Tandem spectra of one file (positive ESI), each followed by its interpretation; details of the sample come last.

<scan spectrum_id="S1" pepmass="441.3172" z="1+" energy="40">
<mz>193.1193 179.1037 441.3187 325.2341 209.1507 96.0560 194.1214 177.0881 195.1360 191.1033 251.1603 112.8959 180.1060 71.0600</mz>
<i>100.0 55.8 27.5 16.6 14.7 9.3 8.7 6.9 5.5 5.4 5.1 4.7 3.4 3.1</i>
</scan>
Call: Low-mass fragments fit 96.0560 C4H6N3+. Candidate ion formulas, none certain: C21H41N6O4+ (score 0.14, explains 71%). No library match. Elutes at 7.4 min.

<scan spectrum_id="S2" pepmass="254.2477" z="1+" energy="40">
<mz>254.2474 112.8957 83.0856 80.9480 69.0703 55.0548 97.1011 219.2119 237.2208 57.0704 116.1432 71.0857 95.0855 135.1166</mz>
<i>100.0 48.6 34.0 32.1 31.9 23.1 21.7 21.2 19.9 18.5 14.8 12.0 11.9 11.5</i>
<ion>"C16H32NO+ (precursor)" "" "C6H11+ loss of C10H21NO" "" "C5H9+ loss of C11H23NO" "C4H7+ loss of C12H25NO" "C7H13+ loss of C9H19NO" "C16H27+ loss of H2O + NH3" "C16H29O+ loss of NH3" "C4H9+ loss of C12H23NO" "C7H18N+ loss of C9H14O" "C5H11+ loss of C11H21NO" "C7H11+ loss of C9H21NO" "C10H15+ loss of C6H17NO"</ion>
</scan>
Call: Composition C16H32NO+; not identified further. Class: Fatty Acyls. Estimated probability 1.00. Elutes at 7.5 min.

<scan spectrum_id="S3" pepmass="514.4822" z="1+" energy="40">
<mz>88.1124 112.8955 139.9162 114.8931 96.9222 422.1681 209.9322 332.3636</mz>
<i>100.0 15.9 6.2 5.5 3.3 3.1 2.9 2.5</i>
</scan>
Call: Low-mass fragments fit 88.1124 C5H14N+. Candidate ion formulas, none certain: C31H64NO4+ (score 0.81, explains 39%). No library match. Elutes at 7.4 min.

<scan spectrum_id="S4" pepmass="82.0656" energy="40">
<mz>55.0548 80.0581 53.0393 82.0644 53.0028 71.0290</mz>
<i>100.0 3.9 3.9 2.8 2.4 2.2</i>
<ion>"C4H7+ loss of HCN" "" "" "" "" ""</ion>
</scan>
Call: Best ion formula, uncertain: C5H8N+. Estimated probability 0.64. Elutes at 7.4 min.

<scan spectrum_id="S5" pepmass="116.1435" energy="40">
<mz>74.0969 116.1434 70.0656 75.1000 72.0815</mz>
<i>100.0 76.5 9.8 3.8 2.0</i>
<ion>"C4H12N+ loss of C3H6" "C7H18N+ (precursor)" "" "" ""</ion>
</scan>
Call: Ion C7H18N+, likely [M+H]+ of C7H17N; structure open. Class: Organonitrogen compounds. Estimated probability 0.89. Elutes at 7.5 min.
Possible structures for C7H17N [M+H]+ (probability): Butylisopropylamine, CCCCNC(C)C (0.17) | methanidyl(dipropyl)azanium, [CH2-][NH+](CCC)CCC (0.03) | something else (0.80)

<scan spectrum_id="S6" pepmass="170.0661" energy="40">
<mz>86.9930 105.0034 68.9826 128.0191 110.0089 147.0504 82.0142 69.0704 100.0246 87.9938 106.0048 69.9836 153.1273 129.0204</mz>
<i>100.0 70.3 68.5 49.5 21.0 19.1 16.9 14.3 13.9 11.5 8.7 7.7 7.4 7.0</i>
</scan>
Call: Reads as magnesium adduct ion (MgC6H12NO3+). Estimated probability 0.84. Elutes at 7.5 min.

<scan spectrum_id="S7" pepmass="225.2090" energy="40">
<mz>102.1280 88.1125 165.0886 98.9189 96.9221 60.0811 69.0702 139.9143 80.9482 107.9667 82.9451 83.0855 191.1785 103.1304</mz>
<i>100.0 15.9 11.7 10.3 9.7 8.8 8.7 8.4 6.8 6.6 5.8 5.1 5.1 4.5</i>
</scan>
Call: Low-mass fragments fit 102.1280 C6H16N+, 88.1125 C5H14N+, 60.0811 C3H10N+. No formula scored well. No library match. Elutes at 7.4 min.

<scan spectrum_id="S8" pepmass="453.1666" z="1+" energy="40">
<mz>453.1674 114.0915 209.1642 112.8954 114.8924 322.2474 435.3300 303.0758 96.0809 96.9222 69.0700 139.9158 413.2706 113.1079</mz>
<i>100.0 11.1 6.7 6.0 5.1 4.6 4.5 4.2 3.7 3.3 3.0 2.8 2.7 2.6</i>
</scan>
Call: Best ion formula, uncertain: C24H30KO6+. Another ion of the same compound would help confirm this. Elutes at 7.4 min.

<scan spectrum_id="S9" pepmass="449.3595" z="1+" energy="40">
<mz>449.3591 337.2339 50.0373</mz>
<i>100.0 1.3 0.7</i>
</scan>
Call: Ion C26H50NaO4+, likely [M+Na]+ of C26H50O4; structure open. Elutes at 7.4 min.

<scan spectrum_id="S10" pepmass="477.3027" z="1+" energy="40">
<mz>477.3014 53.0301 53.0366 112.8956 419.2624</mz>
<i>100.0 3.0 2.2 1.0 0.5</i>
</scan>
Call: Composition C22H46NaO9+; not identified further. Another ion of the same compound would help confirm this. Elutes at 7.4 min.

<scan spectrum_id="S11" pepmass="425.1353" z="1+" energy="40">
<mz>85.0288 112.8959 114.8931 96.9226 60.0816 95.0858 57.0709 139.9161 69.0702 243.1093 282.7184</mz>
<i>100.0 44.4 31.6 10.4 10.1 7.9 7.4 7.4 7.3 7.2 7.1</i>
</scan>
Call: Low-mass fragments fit 95.0858 C7H11+, 85.0288 C4H5O2+, 69.0702 C5H9+. Commonly read as 85.0288 (the acylcarnitine marker), though other structures fit. No formula scored well. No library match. Elutes at 7.5 min.

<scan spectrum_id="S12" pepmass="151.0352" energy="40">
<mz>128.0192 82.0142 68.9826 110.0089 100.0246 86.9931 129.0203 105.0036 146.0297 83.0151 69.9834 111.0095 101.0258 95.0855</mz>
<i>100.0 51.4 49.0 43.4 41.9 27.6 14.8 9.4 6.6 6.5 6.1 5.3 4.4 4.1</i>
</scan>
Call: Reads as magnesium adduct ion (MgC5H7N2O2+). Estimated probability 0.79. Elutes at 7.5 min.

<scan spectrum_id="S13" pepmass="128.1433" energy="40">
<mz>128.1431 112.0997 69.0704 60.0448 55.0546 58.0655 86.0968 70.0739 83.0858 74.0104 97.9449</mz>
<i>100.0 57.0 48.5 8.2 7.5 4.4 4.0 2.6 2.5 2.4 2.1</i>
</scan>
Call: Composition C8H18N+; not identified further. Elutes at 7.5 min.

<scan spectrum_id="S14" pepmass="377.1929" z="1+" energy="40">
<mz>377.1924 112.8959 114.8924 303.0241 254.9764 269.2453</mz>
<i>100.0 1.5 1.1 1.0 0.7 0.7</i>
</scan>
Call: Composition C16H34KO7+; not identified further. Another ion of the same compound would help confirm this. Elutes at 7.5 min.

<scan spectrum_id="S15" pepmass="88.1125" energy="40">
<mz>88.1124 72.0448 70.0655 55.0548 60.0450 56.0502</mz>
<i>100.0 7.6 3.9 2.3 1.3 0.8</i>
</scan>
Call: No formula scored well. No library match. Elutes at 7.5 min.

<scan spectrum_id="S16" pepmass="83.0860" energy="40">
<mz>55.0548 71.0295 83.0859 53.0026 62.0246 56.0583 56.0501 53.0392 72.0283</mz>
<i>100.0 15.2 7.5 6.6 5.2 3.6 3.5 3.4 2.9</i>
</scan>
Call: Losses from the precursor: C2H4 to 55.0548. Low-mass fragments fit 55.0548 C4H7+. No formula scored well. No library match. The spectrum may be mixed. Elutes at 7.5 min.

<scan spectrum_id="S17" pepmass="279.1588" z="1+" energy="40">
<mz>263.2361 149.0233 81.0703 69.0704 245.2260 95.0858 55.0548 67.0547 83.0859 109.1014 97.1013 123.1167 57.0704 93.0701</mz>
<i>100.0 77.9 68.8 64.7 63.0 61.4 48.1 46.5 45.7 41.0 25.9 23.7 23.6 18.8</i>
<ion>"" "C8H5O3+ loss of C8H18O" "C6H9+ loss of C10H14O4" "C5H9+" "" "C7H11+ loss of C9H12O4" "C4H7+" "C5H7+" "C6H11+ loss of C10H12O4" "C8H13+ loss of C8H10O4" "C7H13+ loss of C9H10O4" "C9H15+ loss of C7H8O4" "C4H9+" "C7H9+ loss of C9H14O4"</ion>
</scan>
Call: Ion C16H23O4+, likely [M+H]+ of C16H22O4; structure open. Class: Benzene and substituted derivatives. Estimated probability 0.98. Elutes at 7.4 min.
Possible structures for C16H22O4 [M+H]+ (probability): Dibutyl phthalate, CCCCOC(=O)c1ccccc1C(=O)OCCCC (0.30) | Diisobutyl phthalate, CC(C)COC(=O)c1ccccc1C(=O)OCC(C)C (0.11) | something else (0.59)

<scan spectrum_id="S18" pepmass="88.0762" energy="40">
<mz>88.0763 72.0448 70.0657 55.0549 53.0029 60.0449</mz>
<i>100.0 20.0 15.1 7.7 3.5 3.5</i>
<ion>"C4H10NO+ (precursor)" "C3H6NO+ loss of CH4" "C4H8N+ loss of H2O" "" "" "C2H6NO+ loss of C2H4"</ion>
</scan>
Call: Ion C4H10NO+, likely [M+H]+ of C4H9NO; structure open. Estimated probability 0.87. The spectrum may be mixed. Elutes at 7.4 min.
Possible structures for C4H9NO [M+H]+ (probability): Butyramide, CCCC(N)=O (0.18) | Dimethylacetamide, CC(=O)N(C)C (0.15) | Isobutyramide, CC(C)C(N)=O (0.06) | 3-aminobut-3-en-1-ol, C=C(N)CCO (0.06) | something else (0.55)

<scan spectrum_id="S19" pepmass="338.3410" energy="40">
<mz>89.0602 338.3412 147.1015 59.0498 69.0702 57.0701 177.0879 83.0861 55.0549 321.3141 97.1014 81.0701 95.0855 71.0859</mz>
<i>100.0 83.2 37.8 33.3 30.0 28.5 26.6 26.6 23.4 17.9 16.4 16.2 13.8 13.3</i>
<ion>"" "C22H44NO+ (precursor)" "" "C3H7O+" "C5H9+" "C4H9+" "" "C6H11+" "C4H7+" "" "C7H13+" "C6H9+" "C7H11+" "C5H11+"</ion>
</scan>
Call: Composition C22H44NO+; not identified further. Estimated probability 0.94. Elutes at 7.4 min.

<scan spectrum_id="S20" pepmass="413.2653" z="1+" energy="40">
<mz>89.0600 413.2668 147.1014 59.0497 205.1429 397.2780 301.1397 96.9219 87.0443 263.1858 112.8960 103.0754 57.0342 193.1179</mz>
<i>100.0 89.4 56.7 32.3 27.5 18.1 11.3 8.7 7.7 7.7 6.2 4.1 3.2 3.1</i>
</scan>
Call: Low-mass fragments fit 147.1014 C7H15O3+, 89.0600 C4H9O2+, 87.0443 C4H7O2+, 59.0497 C3H7O+. Commonly read as 89.0600 (polyethylene glycol unit), though other structures fit. No formula scored well. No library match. Elutes at 7.5 min.

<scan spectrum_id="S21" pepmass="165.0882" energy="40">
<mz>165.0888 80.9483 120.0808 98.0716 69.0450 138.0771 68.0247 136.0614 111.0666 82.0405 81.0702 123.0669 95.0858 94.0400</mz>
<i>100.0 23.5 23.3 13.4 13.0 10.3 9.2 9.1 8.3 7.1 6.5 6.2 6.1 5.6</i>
<ion>"C6H9N6+ (precursor)" "" "" "C4H8N3+ loss of C2HN3" "C3H5N2+ loss of C3H4N4" "C5H8N5+ loss of HCN" "" "C5H6N5+ loss of CH3N" "C4H7N4+ loss of C2H2N2" "C3H4N3+ loss of C3H5N3" "" "C5H7N4+ loss of CH2N2" "" "C4H4N3+ loss of C2H5N3"</ion>
</scan>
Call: Best ion formula, uncertain: C6H9N6+. This spectrum alone may not be enough to confirm it. Estimated probability 0.83. Elutes at 7.5 min.

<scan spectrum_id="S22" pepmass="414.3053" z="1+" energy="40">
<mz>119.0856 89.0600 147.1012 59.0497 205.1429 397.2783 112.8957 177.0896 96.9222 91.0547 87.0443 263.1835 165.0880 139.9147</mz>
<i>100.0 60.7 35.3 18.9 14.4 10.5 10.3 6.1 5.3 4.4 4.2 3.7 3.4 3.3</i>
<ion>"C9H11+" "C4H9O2+" "C7H15O3+" "C3H7O+" "C10H21O4+" "" "" "" "" "C7H7+" "C4H7O2+" "" "" ""</ion>
</scan>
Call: Ion C19H44NO8+, likely [M+NH4]+ of C19H40O8; structure open. Estimated probability 0.77. Elutes at 7.5 min.

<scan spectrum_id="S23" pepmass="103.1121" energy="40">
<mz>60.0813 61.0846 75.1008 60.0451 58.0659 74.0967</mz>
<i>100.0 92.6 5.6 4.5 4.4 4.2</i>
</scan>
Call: Best ion formula, uncertain: C6H15O+. Another ion of the same compound would help confirm this. The spectrum may be mixed. Elutes at 7.5 min.

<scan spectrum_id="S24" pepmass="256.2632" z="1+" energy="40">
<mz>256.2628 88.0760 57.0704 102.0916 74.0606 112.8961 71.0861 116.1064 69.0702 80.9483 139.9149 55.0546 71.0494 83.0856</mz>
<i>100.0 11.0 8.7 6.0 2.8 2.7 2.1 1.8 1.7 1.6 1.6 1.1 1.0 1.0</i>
<ion>"C16H34NO+ (precursor)" "C4H10NO+ loss of C12H24" "C4H9+ loss of C12H25NO" "C5H12NO+ loss of C11H22" "C3H8NO+ loss of C13H26" "" "C5H11+ loss of C11H23NO" "C6H14NO+ loss of C10H20" "C5H9+ loss of C11H25NO" "" "" "C4H7+" "C4H7O+ loss of C12H27N" "C6H11+ loss of C10H23NO"</ion>
</scan>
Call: [M+H]+ of C16H33NO; probably Palmitamide, CCCCCCCCCCCCCCCC(N)=O or a near isomer. Class: Fatty Acyls. Estimated probability 0.86. Elutes at 7.4 min.
Possible structures for C16H33NO [M+H]+ (probability): Palmitamide, CCCCCCCCCCCCCCCC(N)=O (0.86) | something else (0.14)

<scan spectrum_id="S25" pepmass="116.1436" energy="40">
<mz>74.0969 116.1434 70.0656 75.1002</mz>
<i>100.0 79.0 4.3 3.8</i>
<ion>"C4H12N+ loss of C3H6" "C7H18N+ (precursor)" "" ""</ion>
</scan>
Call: Ion C7H18N+, likely [M+H]+ of C7H17N; structure open. Class: Organonitrogen compounds. Estimated probability 0.89. Elutes at 7.4 min.
Possible structures for C7H17N [M+H]+ (probability): Butylisopropylamine, CCCCNC(C)C (0.17) | methanidyl(dipropyl)azanium, [CH2-][NH+](CCC)CCC (0.03) | something else (0.80)

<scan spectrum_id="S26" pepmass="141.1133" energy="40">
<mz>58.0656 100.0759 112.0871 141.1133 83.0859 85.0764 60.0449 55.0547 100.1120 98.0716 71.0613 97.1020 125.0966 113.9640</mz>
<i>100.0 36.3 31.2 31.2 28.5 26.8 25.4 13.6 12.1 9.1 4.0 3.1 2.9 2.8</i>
<ion>"C3H8N+ loss of C3H5N3" "" "C5H10N3+ loss of CH3N" "C6H13N4+ (precursor)" "" "C4H9N2+ loss of C2H4N2" "" "C4H7+ loss of C2H6N4" "" "C4H8N3+ loss of C2H5N" "" "" "" ""</ion>
</scan>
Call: Likely Methenamine, C1N2CN3CN1CN(C2)C3 (C6H12N4, [M+H]+). Class: Diazinanes. Estimated probability 0.86. Elutes at 7.5 min.
Possible structures for C6H12N4 [M+H]+ (probability): Methenamine, C1N2CN3CN1CN(C2)C3 (0.86) | something else (0.14)

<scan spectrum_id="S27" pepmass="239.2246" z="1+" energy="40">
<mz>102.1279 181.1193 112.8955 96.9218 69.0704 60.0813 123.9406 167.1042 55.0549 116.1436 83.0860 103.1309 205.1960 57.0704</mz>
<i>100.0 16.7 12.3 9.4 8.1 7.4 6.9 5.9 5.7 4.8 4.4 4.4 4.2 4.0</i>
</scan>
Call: Low-mass fragments fit 102.1279 C6H16N+, 60.0813 C3H10N+. No formula scored well. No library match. Elutes at 7.5 min.

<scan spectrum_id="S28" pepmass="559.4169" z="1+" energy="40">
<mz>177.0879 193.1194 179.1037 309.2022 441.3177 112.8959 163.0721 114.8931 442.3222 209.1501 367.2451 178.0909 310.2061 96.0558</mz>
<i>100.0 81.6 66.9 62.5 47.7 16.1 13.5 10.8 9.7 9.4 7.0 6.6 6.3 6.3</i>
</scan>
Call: Low-mass fragments fit 96.0558 C4H6N3+. Candidate ion formulas, none certain: C27H55N6O6+ (score 0.10, explains 67%). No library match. Elutes at 7.5 min.

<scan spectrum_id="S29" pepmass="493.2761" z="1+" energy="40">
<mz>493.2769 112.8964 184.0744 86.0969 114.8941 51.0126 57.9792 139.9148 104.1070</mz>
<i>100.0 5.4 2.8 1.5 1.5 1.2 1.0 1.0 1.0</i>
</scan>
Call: Low-mass fragments fit 104.1070 C5H14NO+, 86.0969 C5H12N+. Commonly read as 104.1070 (choline), though other structures fit. No formula scored well. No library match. Elutes at 7.5 min.

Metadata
Organism or sample type: Homo sapiens
Acquired on: Thermo Orbitrap Exploris 120
Material: whole blood
Method: positive ion mode, C18
Run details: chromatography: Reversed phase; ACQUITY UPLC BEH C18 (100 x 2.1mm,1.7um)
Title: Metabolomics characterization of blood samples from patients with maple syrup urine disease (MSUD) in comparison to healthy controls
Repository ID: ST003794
